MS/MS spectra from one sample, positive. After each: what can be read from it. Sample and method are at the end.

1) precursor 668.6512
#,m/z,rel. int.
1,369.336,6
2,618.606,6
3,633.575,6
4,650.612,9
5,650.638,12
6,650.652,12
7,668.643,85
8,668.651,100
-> Likely inorganic or metal-containing ion. Confidence 0.65. Retention 14.8 min.

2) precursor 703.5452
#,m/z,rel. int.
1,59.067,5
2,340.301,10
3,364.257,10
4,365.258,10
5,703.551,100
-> Best ion formula, uncertain: C39H77NO7P+. What was isolated is the M+1 isotope of that ion. Confidence 0.67. Retention 12.3 min.

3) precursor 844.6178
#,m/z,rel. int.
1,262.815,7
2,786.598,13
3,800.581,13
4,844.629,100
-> Best ion formula, uncertain: C50H87NO7P+. This ion alone may not settle the call. Retention 12.3 min.

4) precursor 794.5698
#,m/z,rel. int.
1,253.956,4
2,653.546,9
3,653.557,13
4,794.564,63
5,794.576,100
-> Best ion formula, uncertain: C45H81NO8P+. Retention 12.3 min.

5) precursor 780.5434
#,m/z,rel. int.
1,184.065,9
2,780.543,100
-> Best ion formula, uncertain: C44H77NO8P+. What was isolated is the M+2 isotope of that ion. Confidence 0.51. Retention 6.9 min.

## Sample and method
Species: Homo sapiens
Preparation in this study: Plasma lipid extraction; UPLC (ACQUITY H-Class) coupled to TripleTOF 5600 mass spectrometer.
Material: plasma
Dataset: Comparable plasma lipid changes in patients with high-grade cervical intraepithelial neoplasia and patients with cervical cancer
MassIVE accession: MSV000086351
